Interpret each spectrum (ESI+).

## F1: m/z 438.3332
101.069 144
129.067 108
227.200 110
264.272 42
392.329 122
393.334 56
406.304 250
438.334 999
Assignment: Ion formula C24H44N3O4+; adduct and structure open. This scan alone may not settle the call. It comes off at 445 s.

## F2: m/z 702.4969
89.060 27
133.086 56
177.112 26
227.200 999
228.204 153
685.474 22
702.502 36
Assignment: [M+NH4]+ of C34H68O13; probably CCCCCCCCCCCC(=O)OCCOCCOCCOCCOCCOCCOCCOCCOCCOCCOCCO or a near isomer. Likely class: Fatty Acyls. It comes off at 447 s.
Candidates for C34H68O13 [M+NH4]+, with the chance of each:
  CCCCCCCCCCCC(=O)OCCOCCOCCOCCOCCOCCOCCOCCOCCOCCOCCO 0.76
  not listed 0.24
Annotated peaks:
  m/z 133.086 C6H13O3+
  m/z 227.200 C14H27O2+
  m/z 702.502 C34H72NO13+ precursor

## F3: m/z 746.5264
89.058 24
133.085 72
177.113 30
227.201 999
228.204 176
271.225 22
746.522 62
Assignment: [M+NH4]+ of C36H72O14; probably CCCCCCCCCCCC(=O)OCCOCCOCCOCCOCCOCCOCCOCCOCCOCCOCCOCCO or a near isomer. Likely class: Fatty Acyls. It comes off at 449 s.
Candidates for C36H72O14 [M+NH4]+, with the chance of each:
  CCCCCCCCCCCC(=O)OCCOCCOCCOCCOCCOCCOCCOCCOCCOCCOCCOCCO 0.72
  not listed 0.28
Annotated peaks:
  m/z 227.201 C14H27O2+
  m/z 746.522 C36H76NO14+ precursor

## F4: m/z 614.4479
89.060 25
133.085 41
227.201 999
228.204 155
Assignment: [M+NH4]+ of C30H60O11; probably CCCCCCCCCCCC(=O)OCCOCCOCCOCCOCCOCCOCCOCCOCCO or a near isomer. Likely class: Fatty Acyls. It comes off at 450 s.
Candidates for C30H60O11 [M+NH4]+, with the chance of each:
  CCCCCCCCCCCC(=O)OCCOCCOCCOCCOCCOCCOCCOCCOCCO 0.72
  not listed 0.28
Annotated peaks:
  m/z 133.085 C6H13O3+
  m/z 227.201 C14H27O2+

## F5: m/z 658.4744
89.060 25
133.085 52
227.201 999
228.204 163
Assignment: [M+NH4]+ of C32H64O12; probably CCCCCCCCCCCC(=O)OCCOCCOCCOCCOCCOCCOCCOCCOCCOCCO or a near isomer. Likely class: Fatty Acyls. It comes off at 450 s.
Candidates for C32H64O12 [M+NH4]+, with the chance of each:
  CCCCCCCCCCCC(=O)OCCOCCOCCOCCOCCOCCOCCOCCOCCOCCO 0.75
  not listed 0.25
Annotated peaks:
  m/z 133.085 C6H13O3+
  m/z 227.201 C14H27O2+

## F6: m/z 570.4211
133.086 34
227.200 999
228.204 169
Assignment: [M+NH4]+ of C28H56O10; probably CCCCCCCCCCCC(=O)OCCOCCOCCOCCOCCOCCOCCOCCO or a near isomer. Likely class: Fatty Acyls. It comes off at 452 s.
Candidates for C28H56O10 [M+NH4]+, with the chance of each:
  CCCCCCCCCCCC(=O)OCCOCCOCCOCCOCCOCCOCCOCCO 0.76
  not listed 0.24
Annotated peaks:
  m/z 227.200 C14H27O2+

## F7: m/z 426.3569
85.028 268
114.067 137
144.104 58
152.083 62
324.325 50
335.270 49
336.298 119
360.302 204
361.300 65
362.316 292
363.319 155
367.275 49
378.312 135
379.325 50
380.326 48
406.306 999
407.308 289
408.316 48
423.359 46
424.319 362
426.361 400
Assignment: Ion formula C25H48NO4+; adduct and structure open. Some main peaks are unassigned, so the spectrum may be mixed. It comes off at 459 s.

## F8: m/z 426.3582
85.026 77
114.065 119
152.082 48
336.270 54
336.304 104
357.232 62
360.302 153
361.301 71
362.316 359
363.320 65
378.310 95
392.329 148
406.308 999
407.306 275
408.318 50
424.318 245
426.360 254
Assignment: Ion formula C25H48NO4+; adduct and structure open. Some main peaks are unassigned, so the spectrum may be mixed. It comes off at 460 s.

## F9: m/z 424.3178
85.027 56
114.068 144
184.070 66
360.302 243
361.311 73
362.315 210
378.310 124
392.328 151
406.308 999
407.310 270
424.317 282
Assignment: Best ion formula, uncertain: C23H42N3O4+. Another ion of the same compound would help confirm this. It comes off at 462 s.

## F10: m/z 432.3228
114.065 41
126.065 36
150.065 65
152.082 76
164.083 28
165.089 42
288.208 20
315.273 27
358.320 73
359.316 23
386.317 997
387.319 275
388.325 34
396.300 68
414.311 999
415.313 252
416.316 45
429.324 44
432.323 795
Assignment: Best ion formula, uncertain: C25H42N3O3+. It comes off at 470 s.
Annotated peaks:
  m/z 114.065 C4H8N3O+
  m/z 150.065 C7H8N3O+
  m/z 152.082 C7H10N3O+
  m/z 358.320 C23H40N3+
  m/z 386.317 C24H40N3O+
  m/z 396.300 C25H38N3O+
  m/z 414.311 C25H40N3O2+
  m/z 432.323 C25H42N3O3+ precursor

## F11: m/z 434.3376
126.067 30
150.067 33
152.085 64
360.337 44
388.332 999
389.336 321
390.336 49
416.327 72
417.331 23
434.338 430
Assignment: Ion C25H44N3O3+, likely [M+H]+ of C25H43N3O3; structure open. It comes off at 503 s.
Annotated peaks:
  m/z 360.337 C23H42N3+
  m/z 388.332 C24H42N3O+
  m/z 416.327 C25H42N3O2+
  m/z 434.338 C25H44N3O3+ precursor

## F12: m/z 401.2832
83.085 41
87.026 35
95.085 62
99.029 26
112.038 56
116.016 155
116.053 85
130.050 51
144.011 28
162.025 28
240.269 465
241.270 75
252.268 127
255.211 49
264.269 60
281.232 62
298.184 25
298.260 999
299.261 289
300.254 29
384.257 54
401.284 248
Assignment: Ion C21H41N2O3S+, likely [M+H]+ of C21H40N2O3S; structure open. Likely class: Carboxylic acids and derivatives. It comes off at 504 s.
Candidates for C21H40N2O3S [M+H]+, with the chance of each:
  CCCCCCCCCCCCCCCC1NC(C(=O)NCC(=O)O)CS1 (in silico) 0.18
  not listed 0.82
Annotated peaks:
  m/z 83.085 C6H11+
  m/z 95.085 C7H11+
  m/z 116.016 C4H6NOS+
  m/z 116.053 C5H10NS+
  m/z 130.050 C5H8NO3+
  m/z 240.269 C16H34N+
  m/z 252.268 C17H34N+
  m/z 255.211 C19H27+
  m/z 384.257 C21H38NO3S+
  m/z 401.284 C21H41N2O3S+ precursor

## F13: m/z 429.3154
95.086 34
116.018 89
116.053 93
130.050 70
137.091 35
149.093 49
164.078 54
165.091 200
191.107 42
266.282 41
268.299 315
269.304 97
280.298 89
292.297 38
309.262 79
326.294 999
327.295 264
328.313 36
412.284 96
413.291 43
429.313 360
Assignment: Fragments with one fitting formula: 165.091 C10H13O2+, 130.050 C5H8NO3+. Formula: undetermined. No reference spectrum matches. It comes off at 545 s.

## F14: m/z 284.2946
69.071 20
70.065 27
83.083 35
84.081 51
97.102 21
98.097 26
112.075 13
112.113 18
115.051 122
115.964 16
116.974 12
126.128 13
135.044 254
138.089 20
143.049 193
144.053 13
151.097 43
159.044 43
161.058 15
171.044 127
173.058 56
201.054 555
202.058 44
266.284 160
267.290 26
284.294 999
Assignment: Ion formula C18H38NO+; adduct and structure open. This scan alone may not settle the call. It comes off at 586 s.

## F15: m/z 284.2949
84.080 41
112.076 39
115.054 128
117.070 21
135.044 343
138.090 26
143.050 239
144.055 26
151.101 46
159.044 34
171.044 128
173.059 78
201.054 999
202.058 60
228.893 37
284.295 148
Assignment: Ion formula C18H38NO+; adduct and structure open. This scan alone may not settle the call. Some main peaks are unassigned, so the spectrum may be mixed. It comes off at 595 s.

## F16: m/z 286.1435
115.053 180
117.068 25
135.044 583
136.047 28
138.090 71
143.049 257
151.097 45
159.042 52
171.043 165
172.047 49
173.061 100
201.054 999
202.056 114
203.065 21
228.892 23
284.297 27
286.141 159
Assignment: Best ion formula, uncertain: C17H20NO3+. This spectrum alone may not be enough to confirm it. It comes off at 602 s.
Annotated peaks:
  m/z 115.053 C9H7+
  m/z 135.044 C8H7O2+
  m/z 143.049 C10H7O+
  m/z 201.054 C12H9O3+
  m/z 286.141 C17H20NO3+ precursor

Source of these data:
Source given for the study: food metagenome
Instrument: maXis
Preparation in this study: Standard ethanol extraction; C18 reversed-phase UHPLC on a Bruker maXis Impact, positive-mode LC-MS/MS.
Sample: extract: ethanol; method: C18 RP-UHPLC, positive mode, maXis Impact
Dataset: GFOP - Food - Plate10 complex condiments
